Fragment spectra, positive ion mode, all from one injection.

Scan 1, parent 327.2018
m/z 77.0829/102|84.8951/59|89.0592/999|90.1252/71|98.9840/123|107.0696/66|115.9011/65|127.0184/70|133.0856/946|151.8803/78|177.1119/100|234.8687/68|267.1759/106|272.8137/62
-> heptaethylene glycol, OCCOCCOCCOCCOCCOCCOCCO; C14H30O8, [M+H]+. No standard was run. Class: Organooxygen compounds. A better scan would help confirm this. Confidence 0.92. Retention time: 7.1 min.
Peak assignments: 177.1119 = C8H17O4+ from *CCOCCOCCOCCO; 133.0856 = C6H13O3+ from *CCOCCOCCO; 107.0696 = C4H11O3+ from *OCCOCCO; 89.0592 = C4H9O2+ from *CCOCCO
Ranked candidates for C14H30O8 [M+H]+: 0.92 heptaethylene glycol, OCCOCCOCCOCCOCCOCCOCCO; 0.08 something else

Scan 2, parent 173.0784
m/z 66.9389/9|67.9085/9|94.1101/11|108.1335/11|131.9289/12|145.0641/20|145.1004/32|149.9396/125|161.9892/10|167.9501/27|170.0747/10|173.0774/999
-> Tentative composition C6H14NaO4+. Retention time: 7.8 min.

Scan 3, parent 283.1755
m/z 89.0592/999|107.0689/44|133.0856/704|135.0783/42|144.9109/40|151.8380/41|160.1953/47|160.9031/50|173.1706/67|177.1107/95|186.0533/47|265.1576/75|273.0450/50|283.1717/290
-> Likely Hexaethylene glycol, OCCOCCOCCOCCOCCOCCO (C12H26O7, [M+H]+). A better scan would help confirm this. Confidence 0.89. Retention time: 8.1 min.
Peak assignments: 283.1717 = C12H27O7+ (precursor); 177.1107 = C8H17O4+ from *CCOCCOCCOCCO; 133.0856 = C6H13O3+ from *CCOCCOCCO; 107.0689 = C4H11O3+ from *OCCOCCO; 89.0592 = C4H9O2+ from *CCOCCO
Ranked candidates for C12H26O7 [M+H]+: 0.89 Hexaethylene glycol, OCCOCCOCCOCCOCCOCCO; 0.11 something else

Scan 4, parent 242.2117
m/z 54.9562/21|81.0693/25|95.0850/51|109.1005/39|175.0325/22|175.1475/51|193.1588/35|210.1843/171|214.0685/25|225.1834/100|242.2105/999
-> [M+H]+ of C14H27NO2; a weak lead is methyl (Z)-13-aminotridec-8-enoate, COC(=O)CCCCCCC=CCCCCN or something close to it. Confidence 0.57. Retention time: 8.2 min.
Peak assignments: 242.2105 = C14H28NO2+ (precursor); 225.1834 = C14H25O2+ (NH3 lost); 210.1843 = C13H24NO+ (CH4O lost); 193.1588 = C13H21O+ (CH7NO lost); 175.1475 = C13H19+ (CH9NO2 lost); 109.1005 = C8H13+ (C6H15NO2 lost); 95.0850 = C7H11+ (C7H17NO2 lost); 81.0693 = C6H9+ (C8H19NO2 lost)
Ranked candidates for C14H27NO2 [M+H]+: 0.57 methyl (Z)-13-aminotridec-8-enoate, COC(=O)CCCCCCC=CCCCCN; 0.05 methyl (1R,2S)-2-aminocyclododecane-1-carboxylate, COC(=O)C1CCCCCCCCCCC1N; 0.38 something else

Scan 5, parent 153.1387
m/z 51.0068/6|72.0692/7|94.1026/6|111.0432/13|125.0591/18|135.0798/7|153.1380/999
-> Tentative composition C9H17N2+. Retention time: 8.3 min.

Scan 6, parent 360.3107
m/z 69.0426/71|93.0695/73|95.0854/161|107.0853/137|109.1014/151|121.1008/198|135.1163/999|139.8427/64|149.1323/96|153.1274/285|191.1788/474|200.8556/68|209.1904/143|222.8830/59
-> Tentative composition C20H42NO4+. Confidence 0.58. Retention time: 8.6 min.
Peak assignments: 191.1788 = C14H23+ (C6H19NO4 lost); 153.1274 = C10H17O+; 149.1323 = C11H17+; 135.1163 = C10H15+; 121.1008 = C9H13+; 109.1014 = C8H13+; 107.0853 = C8H11+; 95.0854 = C7H11+; 93.0695 = C7H9+
Ranked candidates for C20H38O4 [M+NH4]+: 0.06 3-hexanoyloxytetradecanoic acid, CCCCCCCCCCCC(CC(=O)O)OC(=O)CCCCC; 0.04 8-hexanoyloxytetradecanoic acid, CCCCCCC(CCCCCCC(=O)O)OC(=O)CCCCC; 0.90 something else

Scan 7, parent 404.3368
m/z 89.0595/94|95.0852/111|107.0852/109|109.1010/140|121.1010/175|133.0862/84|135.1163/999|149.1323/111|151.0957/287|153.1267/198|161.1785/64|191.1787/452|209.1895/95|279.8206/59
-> Ranked ion formulas (unconfirmed): C22H46NO5+ (73% of fragment height). The first would be C22H42O5 as [M+NH4]+. Under C22H46NO5+: main product ions: 209.1895 C14H25O+, 191.1787 C14H23+, 153.1267 C10H17O+, 151.0957 C6H15O4+, 149.1323 C11H17+, 135.1163 C10H15+, 121.1010 C9H13+, 109.1010 C8H13+, 107.0852 C8H11+, 95.0852 C7H11+. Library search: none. Retention time: 8.7 min.

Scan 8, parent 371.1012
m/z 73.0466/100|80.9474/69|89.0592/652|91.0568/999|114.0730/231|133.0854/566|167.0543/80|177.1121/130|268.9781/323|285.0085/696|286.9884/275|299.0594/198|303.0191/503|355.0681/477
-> By mass alone: 133.0854 C6H13O3+, 89.0592 C4H9O2+. Possible markers: 133.0854 (polyethylene glycol unit), 89.0592 (polyethylene glycol unit). No confident formula. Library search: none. Retention time: 9.7 min.

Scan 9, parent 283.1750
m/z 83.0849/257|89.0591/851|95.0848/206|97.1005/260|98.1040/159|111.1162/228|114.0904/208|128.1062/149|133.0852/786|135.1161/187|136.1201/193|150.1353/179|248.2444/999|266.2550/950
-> The ion is C12H27O7+. A better scan would help confirm this. Retention time: 10.5 min.

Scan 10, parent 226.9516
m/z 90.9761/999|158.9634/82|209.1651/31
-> Reads as inorganic or metal-containing ion. Confidence 0.65. Retention time: 13.3 min.

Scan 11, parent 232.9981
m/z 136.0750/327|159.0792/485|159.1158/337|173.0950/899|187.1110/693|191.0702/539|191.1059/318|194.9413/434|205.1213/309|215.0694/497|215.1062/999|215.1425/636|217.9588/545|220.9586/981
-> No confident formula. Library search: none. Retention time: 14.3 min.

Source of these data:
MS platform: LTQ Orbitrap Elite
Run type: blank
Title: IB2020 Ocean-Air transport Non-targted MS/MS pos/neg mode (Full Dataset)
Tags: Non-targted MS/MS, DOM, Aerosols, Anthropogenic pollution
MassIVE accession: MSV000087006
